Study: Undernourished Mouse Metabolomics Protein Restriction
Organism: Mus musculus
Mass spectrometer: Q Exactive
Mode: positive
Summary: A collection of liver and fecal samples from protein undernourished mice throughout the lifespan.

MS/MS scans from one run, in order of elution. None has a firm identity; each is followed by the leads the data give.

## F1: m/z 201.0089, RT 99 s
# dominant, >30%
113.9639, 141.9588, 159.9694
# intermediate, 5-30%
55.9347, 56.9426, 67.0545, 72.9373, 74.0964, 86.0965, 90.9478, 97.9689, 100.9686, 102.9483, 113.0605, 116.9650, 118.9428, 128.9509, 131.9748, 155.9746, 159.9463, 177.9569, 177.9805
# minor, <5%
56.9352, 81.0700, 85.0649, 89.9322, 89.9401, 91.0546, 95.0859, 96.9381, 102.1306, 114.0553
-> Likely inorganic or metal-containing ion. Estimated probability 0.80.

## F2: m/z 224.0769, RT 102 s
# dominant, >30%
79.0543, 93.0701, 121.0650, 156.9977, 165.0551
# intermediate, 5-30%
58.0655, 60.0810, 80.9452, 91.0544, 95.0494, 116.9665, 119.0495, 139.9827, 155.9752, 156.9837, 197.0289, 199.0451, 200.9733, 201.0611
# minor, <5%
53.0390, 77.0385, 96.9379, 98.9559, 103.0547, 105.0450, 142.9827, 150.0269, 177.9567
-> Fragments with one fitting formula: 60.0810 C3H10N+, 58.0655 C3H8N+.

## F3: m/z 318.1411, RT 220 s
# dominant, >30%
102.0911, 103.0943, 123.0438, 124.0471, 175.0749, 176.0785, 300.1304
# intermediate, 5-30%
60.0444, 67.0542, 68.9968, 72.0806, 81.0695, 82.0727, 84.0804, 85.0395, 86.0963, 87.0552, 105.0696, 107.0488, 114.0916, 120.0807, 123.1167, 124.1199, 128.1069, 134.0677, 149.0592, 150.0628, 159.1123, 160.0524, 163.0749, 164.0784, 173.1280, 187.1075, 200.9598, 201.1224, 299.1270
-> Precursor loses H2O to 300.1304. Fragments with one fitting formula: 159.1123 C7H15N2O2+, 128.1069 C7H14NO+, 123.1167 C9H15+, 123.0438 C7H7O2+, 120.0807 C8H10N+, 114.0916 C6H12NO+, 107.0488 C7H7O+, 105.0696 C8H9+, 102.0911 C5H12NO+, 87.0552 C3H7N2O+, 86.0963 C5H12N+, 85.0395 C3H5N2O+, 84.0804 C5H10N+, 81.0695 C6H9+, 72.0806 C4H10N+, 67.0542 C5H7+, 60.0444 C2H6NO+. Possible markers: 86.0963 (leucine or isoleucine immonium).

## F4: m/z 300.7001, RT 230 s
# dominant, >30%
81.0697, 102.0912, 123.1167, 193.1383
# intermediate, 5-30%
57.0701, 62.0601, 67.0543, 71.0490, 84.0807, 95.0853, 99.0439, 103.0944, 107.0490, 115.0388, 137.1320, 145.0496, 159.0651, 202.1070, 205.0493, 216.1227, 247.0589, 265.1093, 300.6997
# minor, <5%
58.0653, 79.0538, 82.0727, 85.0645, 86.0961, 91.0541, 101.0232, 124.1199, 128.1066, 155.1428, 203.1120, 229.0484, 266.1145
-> Fragments with one fitting formula: 99.0439 C5H7O2+, 95.0853 C7H11+, 84.0807 C5H10N+, 81.0697 C6H9+, 71.0490 C4H7O+, 67.0543 C5H7+, 62.0601 C2H8NO+, 57.0701 C4H9+. Possible markers: 84.0807 (lysine or pipecolate immonium).

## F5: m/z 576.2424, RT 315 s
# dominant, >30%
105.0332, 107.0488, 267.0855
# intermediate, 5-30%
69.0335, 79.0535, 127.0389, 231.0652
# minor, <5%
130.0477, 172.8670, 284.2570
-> Best ion formula, uncertain: C29H38NO11+. Estimated probability 0.69.
Annotated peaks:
- 69.0335: C4H5O+
- 79.0535: C6H7+
- 105.0332: C7H5O+
- 107.0488: C7H7O+
- 127.0389: C6H7O3+
- 231.0652: C13H11O4+
- 267.0855: C13H15O6+
